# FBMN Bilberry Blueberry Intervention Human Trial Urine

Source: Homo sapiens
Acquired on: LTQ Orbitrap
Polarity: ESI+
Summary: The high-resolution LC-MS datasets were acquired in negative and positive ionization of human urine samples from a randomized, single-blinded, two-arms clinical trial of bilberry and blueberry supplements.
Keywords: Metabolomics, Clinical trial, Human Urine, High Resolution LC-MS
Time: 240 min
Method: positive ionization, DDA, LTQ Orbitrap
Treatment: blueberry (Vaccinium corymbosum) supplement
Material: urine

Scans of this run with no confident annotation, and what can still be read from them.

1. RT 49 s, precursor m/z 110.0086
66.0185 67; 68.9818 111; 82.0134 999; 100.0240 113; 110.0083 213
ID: Reads as magnesium adduct ion (MgC3H4NO2+). Confidence 0.71.

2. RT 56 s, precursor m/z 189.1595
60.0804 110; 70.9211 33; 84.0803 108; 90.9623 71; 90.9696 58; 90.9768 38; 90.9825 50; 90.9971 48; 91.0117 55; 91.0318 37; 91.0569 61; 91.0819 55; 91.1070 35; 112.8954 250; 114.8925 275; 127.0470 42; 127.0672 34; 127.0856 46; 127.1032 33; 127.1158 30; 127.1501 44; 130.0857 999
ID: Composition C9H21N2O2+; not identified further. Class: Carboxylic acids and derivatives. A better scan would help confirm this. Confidence 0.98.
Assigned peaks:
  130.0857: C6H12NO2+ (C3H9N lost)
  127.0856: C6H11N2O+ (C3H10O lost)
  84.0803: C5H10N+ (C4H11NO2 lost)
  60.0804: C3H10N+ (C6H11NO2 lost)
Candidates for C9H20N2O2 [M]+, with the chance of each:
  39% Nepsilon,nepsilon,nepsilon-trimethyllysine, C[N+](C)(C)CCCCC(N)C(=O)[O-]
  61% other

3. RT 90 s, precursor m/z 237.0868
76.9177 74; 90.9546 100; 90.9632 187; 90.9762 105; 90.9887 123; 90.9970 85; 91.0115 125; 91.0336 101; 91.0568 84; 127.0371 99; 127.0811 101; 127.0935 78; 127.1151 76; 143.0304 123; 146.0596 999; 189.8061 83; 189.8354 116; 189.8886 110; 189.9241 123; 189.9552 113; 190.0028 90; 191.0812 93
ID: Ion formula probably C11H13N2O4+. Much of the strong signal is not assigned to this ion.

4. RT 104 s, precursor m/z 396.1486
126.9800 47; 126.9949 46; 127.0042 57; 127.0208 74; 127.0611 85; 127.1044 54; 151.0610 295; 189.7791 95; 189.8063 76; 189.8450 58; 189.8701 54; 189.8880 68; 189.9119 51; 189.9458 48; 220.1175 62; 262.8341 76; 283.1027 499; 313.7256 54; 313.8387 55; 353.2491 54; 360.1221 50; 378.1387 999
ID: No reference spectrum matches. No formula scored well. Mass differences fit H2O to 378.1387.

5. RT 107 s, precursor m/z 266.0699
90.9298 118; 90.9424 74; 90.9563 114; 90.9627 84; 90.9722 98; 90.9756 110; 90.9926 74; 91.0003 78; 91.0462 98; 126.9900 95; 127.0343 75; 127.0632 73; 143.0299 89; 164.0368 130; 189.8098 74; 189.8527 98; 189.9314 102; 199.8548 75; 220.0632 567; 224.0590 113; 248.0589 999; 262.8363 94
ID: Ion formula probably C9H16NO6S+. A better scan would help confirm this. Confidence 0.58.
Assigned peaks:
  248.0589: C9H14NO5S+ (H2O lost)
  224.0590: C7H14NO5S+ (C2H2O lost)
  220.0632: C8H14NO4S+ (CH2O2 lost)
  164.0368: C5H10NO3S+ (C4H6O3 lost)

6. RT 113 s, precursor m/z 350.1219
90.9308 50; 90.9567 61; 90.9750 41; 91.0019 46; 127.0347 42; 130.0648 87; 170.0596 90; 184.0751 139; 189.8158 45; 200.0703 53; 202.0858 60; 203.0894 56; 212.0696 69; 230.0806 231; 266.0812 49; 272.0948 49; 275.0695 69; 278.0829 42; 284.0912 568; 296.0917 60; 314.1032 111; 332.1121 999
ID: Ion formula probably C17H20NO7+. A better scan would help confirm this. Confidence 0.80.
Assigned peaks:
  332.1121: C17H18NO6+ (H2O lost)
  296.0917: C17H14NO4+ (3 H2O lost)
  284.0912: C16H14NO4+ (CH6O3 lost)
  266.0812: C16H12NO3+ (CH8O4 lost)
  230.0806: C13H12NO3+ (C4H8O4 lost)
  212.0696: C13H10NO2+ (C4H10O5 lost)
  202.0858: C12H12NO2+ (C5H8O5 lost)
  200.0703: C12H10NO2+ (C5H10O5 lost)
  184.0751: C12H10NO+ (C5H10O6 lost)
  170.0596: C11H8NO+ (C6H12O6 lost)
  130.0648: C9H8N+
  91.0019: C2H3O4+

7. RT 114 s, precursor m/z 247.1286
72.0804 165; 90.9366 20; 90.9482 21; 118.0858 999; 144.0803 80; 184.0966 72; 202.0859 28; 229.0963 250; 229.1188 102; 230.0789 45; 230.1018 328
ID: Tentatively gamma-glutamylvaline, CC(C)C(NC(=O)CCC(N)C(=O)O)C(=O)O (C10H18N2O5, [M+H]+). Class: Carboxylic acids and derivatives. Confidence 0.51.
Assigned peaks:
  230.1018: C10H16NO5+ (NH3 lost)
  184.0966: C9H14NO3+ (CH5NO2 lost)
  118.0858: C5H12NO2+ (C5H7NO3 lost)
  72.0804: C4H10N+ (C6H9NO5 lost)
Candidates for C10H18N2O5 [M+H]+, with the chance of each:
  51% gamma-glutamylvaline, CC(C)C(NC(=O)CCC(N)C(=O)O)C(=O)O
  8% 2-amino-5-[[(1S)-1-carboxybutyl]amino]-5-oxopentanoic acid, CCCC(NC(=O)CCC(N)C(=O)O)C(=O)O
  41% other

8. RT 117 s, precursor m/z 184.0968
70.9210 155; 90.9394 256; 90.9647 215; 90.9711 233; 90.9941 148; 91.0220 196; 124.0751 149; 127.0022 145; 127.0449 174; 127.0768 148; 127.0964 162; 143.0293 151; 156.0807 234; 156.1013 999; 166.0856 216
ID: C9H14NO3+; most likely C9H13NO3 as [M+H]+. No structure assigned. Much of the strong signal is not assigned to this ion.

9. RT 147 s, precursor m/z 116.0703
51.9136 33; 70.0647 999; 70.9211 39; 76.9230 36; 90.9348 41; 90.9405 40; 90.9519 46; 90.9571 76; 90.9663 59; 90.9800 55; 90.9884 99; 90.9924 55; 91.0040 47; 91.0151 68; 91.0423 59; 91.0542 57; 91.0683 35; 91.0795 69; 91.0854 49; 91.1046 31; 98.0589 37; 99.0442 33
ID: Tentatively Proline, O=C(O)C1CCCN1 (C5H9NO2, [M+H]+). Class: Carboxylic acids and derivatives. Confidence 0.56.
Assigned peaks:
  70.0647: C4H8N+ (CH2O2 lost)
Candidates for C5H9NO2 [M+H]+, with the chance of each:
  56% Proline, O=C(O)C1CCCN1
  5% Allylglycine, C=CCC(N)C(=O)O
  3% 1-Aminocyclobutanecarboxylic acid, NC1(C(=O)O)CCC1
  36% other

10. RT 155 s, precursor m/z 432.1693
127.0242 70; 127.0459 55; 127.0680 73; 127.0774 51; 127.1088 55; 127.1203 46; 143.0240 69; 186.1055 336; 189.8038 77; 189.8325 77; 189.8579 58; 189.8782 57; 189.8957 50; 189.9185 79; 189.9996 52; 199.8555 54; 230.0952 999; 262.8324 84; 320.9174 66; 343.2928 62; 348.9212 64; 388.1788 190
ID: Ion formula probably C20H26N5O4S+. Confidence 0.55.
Assigned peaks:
  388.1788: C19H26N5O2S+ (CO2 lost)
  186.1055: C8H16N3S+

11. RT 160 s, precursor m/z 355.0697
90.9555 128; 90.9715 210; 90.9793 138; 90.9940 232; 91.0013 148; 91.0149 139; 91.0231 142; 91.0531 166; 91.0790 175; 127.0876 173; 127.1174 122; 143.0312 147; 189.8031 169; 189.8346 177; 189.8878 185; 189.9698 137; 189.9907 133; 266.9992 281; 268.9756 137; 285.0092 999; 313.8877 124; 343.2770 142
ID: Reads as siloxane background ion. A better scan would help confirm this. Confidence 0.93.

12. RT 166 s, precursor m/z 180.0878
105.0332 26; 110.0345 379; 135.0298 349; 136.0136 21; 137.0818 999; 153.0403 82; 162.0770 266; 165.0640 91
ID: Tentatively CN(C)c1nc2nc[nH]c2c(=O)[nH]1 (C7H9N5O, [M+H]+). Confidence 0.63.
Assigned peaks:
  162.0770: C7H8N5+ (H2O lost)
  137.0818: C6H9N4+ (HNCO lost)
  135.0298: C5H3N4O+ (C2H7N lost)
  110.0345: C4H4N3O+ (C3H6N2 lost)
Candidates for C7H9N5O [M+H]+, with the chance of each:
  63% CN(C)c1nc2nc[nH]c2c(=O)[nH]1
  4% 6-(dimethylamino)-3,7-dihydropurin-2-one, CN(C)c1nc(=O)[nH]c2nc[nH]c12
  33% other

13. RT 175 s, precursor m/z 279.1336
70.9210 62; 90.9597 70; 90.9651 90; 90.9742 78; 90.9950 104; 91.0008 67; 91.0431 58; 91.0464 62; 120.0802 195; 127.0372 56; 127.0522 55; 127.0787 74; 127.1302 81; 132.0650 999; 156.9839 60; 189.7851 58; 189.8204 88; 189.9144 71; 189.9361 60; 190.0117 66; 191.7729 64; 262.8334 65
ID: C14H19N2O4+; most likely C14H18N2O4 as [M+H]+. No structure assigned. Confidence 0.74.
Assigned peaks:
  132.0650: C5H10NO3+ (C9H9NO lost)
  120.0802: C8H10N+ (C6H9NO4 lost)
Candidates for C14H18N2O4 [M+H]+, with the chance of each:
  45% NC(Cc1ccccc1)C(=O)N1CC(O)CC1C(=O)O
  11% alpha-ribazole, Cc1cc2ncn(C3OC(CO)C(O)C3O)c2cc1C
  44% other

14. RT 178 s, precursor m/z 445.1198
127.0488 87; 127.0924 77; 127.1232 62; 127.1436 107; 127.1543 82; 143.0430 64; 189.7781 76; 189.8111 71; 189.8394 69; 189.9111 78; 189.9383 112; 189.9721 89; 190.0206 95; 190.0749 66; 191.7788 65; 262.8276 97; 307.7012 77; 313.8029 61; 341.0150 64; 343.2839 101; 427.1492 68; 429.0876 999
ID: Reads as siloxane background ion. A better scan would help confirm this. Confidence 0.93.

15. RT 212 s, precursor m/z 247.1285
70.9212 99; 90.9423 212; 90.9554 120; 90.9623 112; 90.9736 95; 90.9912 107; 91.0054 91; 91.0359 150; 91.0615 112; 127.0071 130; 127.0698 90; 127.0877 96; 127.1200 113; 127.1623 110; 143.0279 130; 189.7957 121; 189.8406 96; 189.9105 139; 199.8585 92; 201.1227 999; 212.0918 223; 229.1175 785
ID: C10H19N2O5+; most likely C10H18N2O5 as [M+H]+. No structure assigned. Confidence 0.82.
Assigned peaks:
  229.1175: C10H17N2O4+ (H2O lost)
  212.0918: C10H14NO4+ (H2O + NH3 lost)
  201.1227: C9H17N2O3+ (CH2O2 lost)

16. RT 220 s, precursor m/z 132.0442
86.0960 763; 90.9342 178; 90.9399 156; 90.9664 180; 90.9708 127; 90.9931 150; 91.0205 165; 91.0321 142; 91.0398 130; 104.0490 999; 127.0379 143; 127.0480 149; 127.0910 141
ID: Ion formula probably C8H6NO+. Much of the strong signal is not assigned to this ion.

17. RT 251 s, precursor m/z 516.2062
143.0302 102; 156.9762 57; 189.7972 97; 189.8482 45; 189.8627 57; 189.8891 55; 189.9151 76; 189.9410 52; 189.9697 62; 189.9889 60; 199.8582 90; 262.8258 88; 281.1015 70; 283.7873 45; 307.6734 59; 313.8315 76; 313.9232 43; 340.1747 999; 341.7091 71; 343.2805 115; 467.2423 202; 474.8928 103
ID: Ion formula probably C23H34NO12+. A better scan would help confirm this. Confidence 0.73.
Assigned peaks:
  340.1747: C17H26NO6+ (C6H8O6 lost)
  281.1015: C14H17O6+

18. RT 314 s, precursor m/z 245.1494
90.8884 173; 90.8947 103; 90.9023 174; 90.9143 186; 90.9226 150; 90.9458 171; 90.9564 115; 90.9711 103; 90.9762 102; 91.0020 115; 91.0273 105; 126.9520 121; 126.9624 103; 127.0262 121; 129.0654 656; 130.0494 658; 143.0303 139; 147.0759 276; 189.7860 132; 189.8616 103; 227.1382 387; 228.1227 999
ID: C11H21N2O4+; most likely C11H20N2O4 as [M+H]+. No structure assigned. Confidence 0.78.
Assigned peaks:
  228.1227: C11H18NO4+ (NH3 lost)
  227.1382: C11H19N2O3+ (H2O lost)
  147.0759: C5H11N2O3+ (C6H10O lost)
  130.0494: C5H8NO3+ (C6H13NO lost)
  129.0654: C5H9N2O2+ (C6H12O2 lost)
  127.0262: C5H5NO3+•
  91.0020: C2H3O4+ (C9H18N2 lost)
Candidates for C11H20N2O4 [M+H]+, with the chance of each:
  6% hexanoylglutamine, CCCCCC(=O)NC(CCC(N)=O)C(=O)O
  4% NC(CCC(=O)NC1(CO)CCCC1)C(=O)O (in silico)
  90% other

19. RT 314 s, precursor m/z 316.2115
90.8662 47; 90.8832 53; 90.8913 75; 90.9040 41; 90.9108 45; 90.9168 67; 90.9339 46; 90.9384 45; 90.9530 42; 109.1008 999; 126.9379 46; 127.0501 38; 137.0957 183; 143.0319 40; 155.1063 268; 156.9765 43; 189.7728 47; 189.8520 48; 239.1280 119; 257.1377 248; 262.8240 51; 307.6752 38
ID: Composition C16H30NO5+; not identified further. A better scan would help confirm this. Confidence 0.96.
Assigned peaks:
  257.1377: C13H21O5+ (C3H9N lost)
  239.1280: C13H19O4+ (C3H11NO lost)
  155.1063: C9H15O2+ (C7H15NO3 lost)
  137.0957: C9H13O+ (C7H17NO4 lost)
  109.1008: C8H13+

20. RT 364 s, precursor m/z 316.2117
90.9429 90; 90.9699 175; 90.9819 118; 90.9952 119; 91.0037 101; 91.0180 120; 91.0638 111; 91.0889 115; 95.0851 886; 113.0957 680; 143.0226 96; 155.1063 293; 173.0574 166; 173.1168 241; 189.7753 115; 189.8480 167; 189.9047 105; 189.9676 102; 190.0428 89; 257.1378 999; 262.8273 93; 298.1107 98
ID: Ion formula probably C16H30NO5+. Confidence 0.88.
Assigned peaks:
  257.1378: C13H21O5+ (C3H9N lost)
  173.1168: C9H17O3+ (C7H13NO2 lost)
  155.1063: C9H15O2+ (C7H15NO3 lost)
  113.0957: C7H13O+
  95.0851: C7H11+

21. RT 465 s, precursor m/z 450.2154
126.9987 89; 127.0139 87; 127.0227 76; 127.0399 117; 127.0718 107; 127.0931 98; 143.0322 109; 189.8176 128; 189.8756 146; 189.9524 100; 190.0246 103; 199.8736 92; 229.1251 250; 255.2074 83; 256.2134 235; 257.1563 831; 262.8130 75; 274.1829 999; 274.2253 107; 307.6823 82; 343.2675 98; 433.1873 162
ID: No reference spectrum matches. No formula scored well. Mass differences fit NH3 to 433.1873, C6H8O6 to 274.1829.

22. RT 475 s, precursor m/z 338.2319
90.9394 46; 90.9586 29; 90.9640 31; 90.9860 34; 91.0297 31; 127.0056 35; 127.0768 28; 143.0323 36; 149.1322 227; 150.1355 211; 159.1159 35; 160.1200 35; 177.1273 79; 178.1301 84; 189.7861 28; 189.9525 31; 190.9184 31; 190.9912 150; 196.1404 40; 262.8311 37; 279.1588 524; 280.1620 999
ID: Ion formula probably C19H32NO4+. Much of the strong signal is not assigned to this ion.
